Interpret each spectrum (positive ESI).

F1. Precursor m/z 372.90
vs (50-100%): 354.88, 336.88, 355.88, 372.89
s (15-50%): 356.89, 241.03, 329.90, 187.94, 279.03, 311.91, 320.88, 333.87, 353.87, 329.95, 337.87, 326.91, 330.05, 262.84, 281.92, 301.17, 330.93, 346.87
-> Likely inorganic or metal-containing ion. Retention time: 687 s.

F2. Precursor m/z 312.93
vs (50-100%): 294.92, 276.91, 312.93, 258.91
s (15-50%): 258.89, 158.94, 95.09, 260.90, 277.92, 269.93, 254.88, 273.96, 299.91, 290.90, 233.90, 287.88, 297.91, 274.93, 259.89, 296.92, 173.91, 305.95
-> Likely inorganic or metal-containing ion. Retention time: 715 s.

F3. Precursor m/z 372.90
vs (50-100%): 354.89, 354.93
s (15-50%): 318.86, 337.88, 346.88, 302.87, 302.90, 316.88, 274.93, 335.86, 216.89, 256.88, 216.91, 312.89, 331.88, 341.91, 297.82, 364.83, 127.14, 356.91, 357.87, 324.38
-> Likely inorganic or metal-containing ion. Retention time: 716 s.

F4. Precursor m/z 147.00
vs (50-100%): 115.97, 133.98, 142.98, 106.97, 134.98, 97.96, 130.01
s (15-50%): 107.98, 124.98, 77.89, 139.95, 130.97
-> Likely inorganic or metal-containing ion. Retention time: 724 s.

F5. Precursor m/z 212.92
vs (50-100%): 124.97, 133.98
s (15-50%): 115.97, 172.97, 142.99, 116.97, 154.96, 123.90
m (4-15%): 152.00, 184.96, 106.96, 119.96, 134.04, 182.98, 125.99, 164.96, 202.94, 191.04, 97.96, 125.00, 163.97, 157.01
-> Likely inorganic or metal-containing ion. Retention time: 725 s.

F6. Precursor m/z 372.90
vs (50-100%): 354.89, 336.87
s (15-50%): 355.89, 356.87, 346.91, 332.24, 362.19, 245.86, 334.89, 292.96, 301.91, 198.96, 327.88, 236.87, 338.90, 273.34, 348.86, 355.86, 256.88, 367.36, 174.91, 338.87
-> Likely inorganic or metal-containing ion. Retention time: 734 s.

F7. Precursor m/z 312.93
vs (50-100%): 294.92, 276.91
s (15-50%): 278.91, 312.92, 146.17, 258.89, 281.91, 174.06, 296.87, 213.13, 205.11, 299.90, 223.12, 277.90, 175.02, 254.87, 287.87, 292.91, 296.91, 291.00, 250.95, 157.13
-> Likely inorganic or metal-containing ion. Retention time: 775 s.

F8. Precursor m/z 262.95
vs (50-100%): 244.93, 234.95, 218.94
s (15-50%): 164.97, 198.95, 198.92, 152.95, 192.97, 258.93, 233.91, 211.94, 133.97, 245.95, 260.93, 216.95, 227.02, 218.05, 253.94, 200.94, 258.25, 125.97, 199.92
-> Likely inorganic or metal-containing ion. Retention time: 789 s.

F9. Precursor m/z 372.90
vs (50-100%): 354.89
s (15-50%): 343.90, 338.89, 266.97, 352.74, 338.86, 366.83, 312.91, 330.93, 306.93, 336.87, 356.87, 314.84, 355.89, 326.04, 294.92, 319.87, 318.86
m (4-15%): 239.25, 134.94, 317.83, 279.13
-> Likely inorganic or metal-containing ion. Retention time: 822 s.

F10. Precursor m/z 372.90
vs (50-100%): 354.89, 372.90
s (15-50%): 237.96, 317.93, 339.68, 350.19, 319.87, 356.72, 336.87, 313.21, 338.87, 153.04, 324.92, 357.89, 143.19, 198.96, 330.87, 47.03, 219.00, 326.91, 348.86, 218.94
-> Likely inorganic or metal-containing ion. Retention time: 826 s.

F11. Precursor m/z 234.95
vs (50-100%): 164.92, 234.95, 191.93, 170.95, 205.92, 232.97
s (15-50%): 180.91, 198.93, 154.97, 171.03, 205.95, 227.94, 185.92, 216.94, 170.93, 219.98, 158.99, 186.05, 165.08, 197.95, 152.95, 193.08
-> Likely inorganic or metal-containing ion. Retention time: 1261 s.

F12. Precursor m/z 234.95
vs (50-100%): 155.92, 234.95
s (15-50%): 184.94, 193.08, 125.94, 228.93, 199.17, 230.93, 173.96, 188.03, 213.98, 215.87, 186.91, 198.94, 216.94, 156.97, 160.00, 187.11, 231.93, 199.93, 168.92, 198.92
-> Likely inorganic or metal-containing ion. Retention time: 1290 s.

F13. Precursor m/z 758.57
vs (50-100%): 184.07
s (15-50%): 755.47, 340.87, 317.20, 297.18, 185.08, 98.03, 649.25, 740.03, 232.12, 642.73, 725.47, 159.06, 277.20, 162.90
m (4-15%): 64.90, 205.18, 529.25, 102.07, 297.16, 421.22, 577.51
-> Ion C42H81NO8P+, likely [M]+ of C42H81NO8P; structure open. Retention time: 1552 s.

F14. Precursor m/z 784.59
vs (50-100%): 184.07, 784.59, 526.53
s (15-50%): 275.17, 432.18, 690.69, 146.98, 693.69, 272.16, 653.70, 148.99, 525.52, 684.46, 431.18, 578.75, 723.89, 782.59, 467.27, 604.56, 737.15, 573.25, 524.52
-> Ion formula probably C44H83NO8P+. Retention time: 1572 s.

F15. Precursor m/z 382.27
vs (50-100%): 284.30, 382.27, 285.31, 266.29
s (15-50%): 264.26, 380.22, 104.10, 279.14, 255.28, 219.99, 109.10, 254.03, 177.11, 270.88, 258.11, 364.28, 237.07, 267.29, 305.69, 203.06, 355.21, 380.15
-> Tentatively the lipid SPBP 18:0;O2 (C18H40NO5P, [M+H]+). Retention time: 1807 s.

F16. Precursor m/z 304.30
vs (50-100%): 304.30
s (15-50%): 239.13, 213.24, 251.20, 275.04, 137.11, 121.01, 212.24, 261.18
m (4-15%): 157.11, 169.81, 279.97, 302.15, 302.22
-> Ion formula probably C21H38N+. A better scan would help confirm this. Retention time: 2308 s.

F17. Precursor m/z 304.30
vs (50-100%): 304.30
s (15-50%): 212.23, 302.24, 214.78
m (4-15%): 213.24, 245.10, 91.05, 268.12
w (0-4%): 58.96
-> Ion formula probably C21H38N+. Retention time: 2399 s.

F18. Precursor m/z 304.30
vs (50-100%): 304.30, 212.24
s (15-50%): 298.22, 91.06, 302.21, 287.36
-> Ion formula probably C21H38N+. Retention time: 2767 s.

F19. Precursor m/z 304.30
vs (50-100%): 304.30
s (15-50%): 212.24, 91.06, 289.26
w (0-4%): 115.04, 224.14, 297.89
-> Ion formula probably C21H38N+. Class: Benzene and substituted derivatives. Retention time: 2771 s.

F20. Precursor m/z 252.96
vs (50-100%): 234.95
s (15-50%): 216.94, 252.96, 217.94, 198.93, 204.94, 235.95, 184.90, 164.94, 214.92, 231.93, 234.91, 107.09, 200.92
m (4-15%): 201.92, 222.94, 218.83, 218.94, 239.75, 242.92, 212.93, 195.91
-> Likely inorganic or metal-containing ion. Retention time: 2882 s.

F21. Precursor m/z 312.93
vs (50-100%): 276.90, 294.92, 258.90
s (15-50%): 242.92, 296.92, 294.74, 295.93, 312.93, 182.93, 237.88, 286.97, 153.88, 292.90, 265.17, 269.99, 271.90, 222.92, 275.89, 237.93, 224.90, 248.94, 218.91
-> Likely inorganic or metal-containing ion. Retention time: 2919 s.

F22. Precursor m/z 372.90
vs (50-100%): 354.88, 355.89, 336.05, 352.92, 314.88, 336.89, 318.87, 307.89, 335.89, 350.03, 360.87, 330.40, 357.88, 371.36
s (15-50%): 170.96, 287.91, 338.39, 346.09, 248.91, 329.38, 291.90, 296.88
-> Likely inorganic or metal-containing ion. Retention time: 2925 s.

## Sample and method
Sample origin: Mus musculus
MS platform: maXis
Study design: Mass spectrometry of mouse samples from a maternal immune stimulation model of autism. Samples cover feces, intestine, cecum, brain and serum, plus plant feed and control runs.
Material: serum
Dataset: Autism MIA mouse model 20140808
